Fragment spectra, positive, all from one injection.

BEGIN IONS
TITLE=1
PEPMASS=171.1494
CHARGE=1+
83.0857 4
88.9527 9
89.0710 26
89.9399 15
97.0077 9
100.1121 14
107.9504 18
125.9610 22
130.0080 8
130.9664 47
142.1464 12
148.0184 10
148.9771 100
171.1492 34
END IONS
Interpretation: Ion formula probably C9H19N2O+. Some main peaks are unassigned, so the spectrum may be mixed. RT 2.7 min.

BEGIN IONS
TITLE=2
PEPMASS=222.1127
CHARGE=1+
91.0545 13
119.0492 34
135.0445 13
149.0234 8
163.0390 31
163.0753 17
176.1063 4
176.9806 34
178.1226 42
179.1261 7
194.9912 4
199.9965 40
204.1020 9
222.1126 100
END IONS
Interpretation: Ion formula probably C12H16NO3+. RT 2.6 min.
Assigned peaks: 91.0545 C7H7+; 119.0492 C8H7O+; 135.0445 C8H7O2+ (loss of C4H9NO); 149.0234 C8H5O3+ (loss of C4H11N); 163.0390 C9H7O3+ (loss of C3H9N); 163.0753 C10H11O2+ (loss of C2H5NO); 176.1063 C11H14NO+ (loss of CH2O2); 178.1226 C11H16NO+ (loss of CO2); 204.1020 C12H14NO2+ (loss of H2O); 222.1126 C12H16NO3+ (precursor)

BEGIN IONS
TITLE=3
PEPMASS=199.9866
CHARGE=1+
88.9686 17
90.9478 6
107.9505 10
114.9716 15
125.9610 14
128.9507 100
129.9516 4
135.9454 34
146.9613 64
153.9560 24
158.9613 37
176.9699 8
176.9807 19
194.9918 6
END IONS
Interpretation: Reads as inorganic or metal-containing ion. RT 2.6 min.

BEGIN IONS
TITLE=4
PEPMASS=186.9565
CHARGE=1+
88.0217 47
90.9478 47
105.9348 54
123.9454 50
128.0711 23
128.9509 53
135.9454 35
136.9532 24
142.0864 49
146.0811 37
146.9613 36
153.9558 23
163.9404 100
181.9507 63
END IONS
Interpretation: Reads as inorganic or metal-containing ion. RT 2.6 min.

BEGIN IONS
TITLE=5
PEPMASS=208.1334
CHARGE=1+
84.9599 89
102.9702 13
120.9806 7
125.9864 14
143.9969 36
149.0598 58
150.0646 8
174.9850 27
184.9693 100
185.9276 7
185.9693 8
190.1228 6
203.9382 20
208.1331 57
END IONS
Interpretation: Ion formula probably C12H18NO2+. This spectrum alone may not be enough to confirm it. Some main peaks are unassigned, so the spectrum may be mixed. RT 2.5 min.

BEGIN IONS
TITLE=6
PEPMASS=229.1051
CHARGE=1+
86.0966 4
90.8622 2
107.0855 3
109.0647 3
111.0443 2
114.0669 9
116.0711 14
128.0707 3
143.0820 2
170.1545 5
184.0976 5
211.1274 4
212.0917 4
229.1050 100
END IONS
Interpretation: Formula: undetermined. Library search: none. RT 2.5 min.

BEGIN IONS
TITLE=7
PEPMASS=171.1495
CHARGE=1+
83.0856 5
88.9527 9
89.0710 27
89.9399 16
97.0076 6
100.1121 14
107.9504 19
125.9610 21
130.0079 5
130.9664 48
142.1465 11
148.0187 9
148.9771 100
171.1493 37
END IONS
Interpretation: Ion formula probably C9H19N2O+. Some main peaks are unassigned, so the spectrum may be mixed. RT 2.6 min.

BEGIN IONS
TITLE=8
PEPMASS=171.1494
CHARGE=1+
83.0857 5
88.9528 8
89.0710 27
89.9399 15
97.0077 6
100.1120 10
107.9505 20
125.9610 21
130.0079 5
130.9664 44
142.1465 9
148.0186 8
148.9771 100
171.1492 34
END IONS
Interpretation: Ion formula probably C9H19N2O+. Some main peaks are unassigned, so the spectrum may be mixed. RT 2.4 min.

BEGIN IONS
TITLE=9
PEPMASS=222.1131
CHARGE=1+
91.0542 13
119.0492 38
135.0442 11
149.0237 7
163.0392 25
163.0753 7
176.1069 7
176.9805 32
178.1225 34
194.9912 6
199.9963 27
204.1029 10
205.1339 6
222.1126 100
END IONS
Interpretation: Ion formula probably C12H16NO3+. RT 2.5 min.
Assigned peaks: 91.0542 C7H7+; 119.0492 C8H7O+; 135.0442 C8H7O2+ (loss of C4H9NO); 149.0237 C8H5O3+ (loss of C4H11N); 163.0392 C9H7O3+ (loss of C3H9N); 163.0753 C10H11O2+ (loss of C2H5NO); 176.1069 C11H14NO+ (loss of CH2O2); 178.1225 C11H16NO+ (loss of CO2); 204.1029 C12H14NO2+ (loss of H2O); 222.1126 C12H16NO3+ (precursor)

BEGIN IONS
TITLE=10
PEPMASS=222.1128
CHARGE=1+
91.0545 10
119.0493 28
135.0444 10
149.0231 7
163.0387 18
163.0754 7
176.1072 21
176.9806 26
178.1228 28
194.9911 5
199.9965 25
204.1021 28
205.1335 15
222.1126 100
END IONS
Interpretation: Ion formula probably C12H16NO3+. RT 2.5 min.
Assigned peaks: 91.0545 C7H7+; 119.0493 C8H7O+; 135.0444 C8H7O2+ (loss of C4H9NO); 149.0231 C8H5O3+ (loss of C4H11N); 163.0387 C9H7O3+ (loss of C3H9N); 163.0754 C10H11O2+ (loss of C2H5NO); 176.1072 C11H14NO+ (loss of CH2O2); 178.1228 C11H16NO+ (loss of CO2); 204.1021 C12H14NO2+ (loss of H2O); 222.1126 C12H16NO3+ (precursor)

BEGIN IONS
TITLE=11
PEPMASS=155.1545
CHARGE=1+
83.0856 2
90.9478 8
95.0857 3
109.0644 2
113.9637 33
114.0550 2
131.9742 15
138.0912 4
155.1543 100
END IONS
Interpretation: Composition C9H19N2+; not identified further. A better scan would help confirm this. RT 2.5 min.

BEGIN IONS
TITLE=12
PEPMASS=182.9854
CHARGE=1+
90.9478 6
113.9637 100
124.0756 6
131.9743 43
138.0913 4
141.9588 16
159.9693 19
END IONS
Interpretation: Reads as inorganic or metal-containing ion. RT 2.5 min.

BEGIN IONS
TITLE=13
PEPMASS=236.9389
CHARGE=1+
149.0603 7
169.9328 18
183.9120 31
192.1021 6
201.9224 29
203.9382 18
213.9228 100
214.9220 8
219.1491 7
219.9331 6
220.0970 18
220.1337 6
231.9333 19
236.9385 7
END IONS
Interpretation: Reads as inorganic or metal-containing ion. RT 2.4 min.

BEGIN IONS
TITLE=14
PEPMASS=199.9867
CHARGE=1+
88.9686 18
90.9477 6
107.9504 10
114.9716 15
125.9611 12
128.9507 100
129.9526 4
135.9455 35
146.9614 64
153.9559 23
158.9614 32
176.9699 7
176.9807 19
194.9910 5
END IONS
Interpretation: Reads as inorganic or metal-containing ion. RT 2.7 min.

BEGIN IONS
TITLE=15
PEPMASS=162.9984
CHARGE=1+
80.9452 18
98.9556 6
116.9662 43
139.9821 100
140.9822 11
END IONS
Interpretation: Reads as inorganic or metal-containing ion. RT 2.4 min.

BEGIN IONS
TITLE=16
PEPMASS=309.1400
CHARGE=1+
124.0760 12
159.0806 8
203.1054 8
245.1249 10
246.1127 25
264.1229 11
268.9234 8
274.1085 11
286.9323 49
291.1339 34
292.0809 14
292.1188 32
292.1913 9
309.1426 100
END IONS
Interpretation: Mass differences fit CH2O2 + H2O to 245.1249. Formula: undetermined. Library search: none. RT 2.6 min.

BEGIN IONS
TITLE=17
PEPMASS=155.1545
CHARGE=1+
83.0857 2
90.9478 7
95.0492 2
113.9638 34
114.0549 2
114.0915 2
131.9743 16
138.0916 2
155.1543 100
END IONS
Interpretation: Formula: undetermined. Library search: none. RT 2.6 min.

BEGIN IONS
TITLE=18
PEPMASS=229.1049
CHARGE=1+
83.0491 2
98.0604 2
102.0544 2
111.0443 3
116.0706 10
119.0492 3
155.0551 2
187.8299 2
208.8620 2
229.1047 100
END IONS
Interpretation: Formula: undetermined. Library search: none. RT 2.4 min.

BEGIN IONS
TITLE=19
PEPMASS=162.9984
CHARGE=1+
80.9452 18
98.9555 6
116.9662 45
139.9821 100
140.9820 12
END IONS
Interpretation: Reads as inorganic or metal-containing ion. RT 2.5 min.

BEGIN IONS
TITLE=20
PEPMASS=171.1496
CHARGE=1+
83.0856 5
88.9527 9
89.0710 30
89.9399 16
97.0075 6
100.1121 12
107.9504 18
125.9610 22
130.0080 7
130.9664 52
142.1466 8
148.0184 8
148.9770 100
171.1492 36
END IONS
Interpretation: Ion C9H19N2O+, likely [M+H]+ of C9H18N2O; structure open. Some main peaks are unassigned, so the spectrum may be mixed. RT 2.5 min.

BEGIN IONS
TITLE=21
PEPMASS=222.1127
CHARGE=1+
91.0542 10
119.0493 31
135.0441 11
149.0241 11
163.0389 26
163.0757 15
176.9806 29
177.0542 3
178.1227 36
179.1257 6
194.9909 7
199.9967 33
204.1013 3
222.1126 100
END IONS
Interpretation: Ion formula probably C12H16NO3+. RT 2.7 min.
Assigned peaks: 91.0542 C7H7+; 119.0493 C8H7O+; 135.0441 C8H7O2+ (loss of C4H9NO); 149.0241 C8H5O3+ (loss of C4H11N); 163.0389 C9H7O3+ (loss of C3H9N); 163.0757 C10H11O2+ (loss of C2H5NO); 177.0542 C10H9O3+ (loss of C2H7N); 178.1227 C11H16NO+ (loss of CO2); 204.1013 C12H14NO2+ (loss of H2O); 222.1126 C12H16NO3+ (precursor)

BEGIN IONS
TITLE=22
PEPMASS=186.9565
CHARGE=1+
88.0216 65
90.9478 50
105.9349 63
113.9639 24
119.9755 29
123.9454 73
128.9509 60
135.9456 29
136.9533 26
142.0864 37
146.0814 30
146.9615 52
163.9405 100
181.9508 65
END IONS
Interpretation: Reads as inorganic or metal-containing ion. RT 2.5 min.

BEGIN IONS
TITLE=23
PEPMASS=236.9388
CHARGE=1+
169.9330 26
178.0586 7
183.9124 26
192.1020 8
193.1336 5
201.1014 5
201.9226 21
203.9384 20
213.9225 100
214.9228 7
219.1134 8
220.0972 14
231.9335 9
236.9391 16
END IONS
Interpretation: Reads as inorganic or metal-containing ion. RT 2.5 min.

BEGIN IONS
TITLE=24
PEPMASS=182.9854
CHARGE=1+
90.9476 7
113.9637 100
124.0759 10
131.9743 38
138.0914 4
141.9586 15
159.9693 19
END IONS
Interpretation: Reads as inorganic or metal-containing ion. RT 2.6 min.

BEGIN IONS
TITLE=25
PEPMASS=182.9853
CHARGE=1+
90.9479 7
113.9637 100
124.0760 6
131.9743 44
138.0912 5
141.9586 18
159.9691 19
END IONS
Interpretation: Reads as inorganic or metal-containing ion. RT 2.7 min.

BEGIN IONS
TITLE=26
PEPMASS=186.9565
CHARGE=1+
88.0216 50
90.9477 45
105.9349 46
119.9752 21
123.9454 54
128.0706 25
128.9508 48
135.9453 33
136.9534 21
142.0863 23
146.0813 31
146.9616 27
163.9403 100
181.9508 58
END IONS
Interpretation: Reads as inorganic or metal-containing ion. RT 2.7 min.

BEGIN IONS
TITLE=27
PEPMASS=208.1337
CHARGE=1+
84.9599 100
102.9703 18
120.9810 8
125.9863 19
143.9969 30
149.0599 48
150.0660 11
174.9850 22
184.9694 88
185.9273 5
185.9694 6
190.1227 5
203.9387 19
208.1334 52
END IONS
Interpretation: Ion formula probably C12H18NO2+. This spectrum alone may not be enough to confirm it. Some main peaks are unassigned, so the spectrum may be mixed. RT 2.6 min.

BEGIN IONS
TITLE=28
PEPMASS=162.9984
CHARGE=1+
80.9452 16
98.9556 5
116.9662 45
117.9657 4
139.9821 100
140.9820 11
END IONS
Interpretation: Reads as inorganic or metal-containing ion. RT 2.7 min.

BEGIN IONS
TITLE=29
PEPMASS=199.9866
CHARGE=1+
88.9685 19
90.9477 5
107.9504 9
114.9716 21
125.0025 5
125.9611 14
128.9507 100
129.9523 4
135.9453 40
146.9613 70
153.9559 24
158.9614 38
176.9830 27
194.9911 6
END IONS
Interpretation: Reads as inorganic or metal-containing ion. RT 2.5 min.

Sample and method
Source given for the study: environmental samples
Acquired on: Q Exactive
Preparation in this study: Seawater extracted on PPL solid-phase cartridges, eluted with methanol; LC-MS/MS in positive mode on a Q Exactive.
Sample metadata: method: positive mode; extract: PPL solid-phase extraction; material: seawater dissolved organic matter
Dataset: Marine DOM Hawaii K-Bay Survey
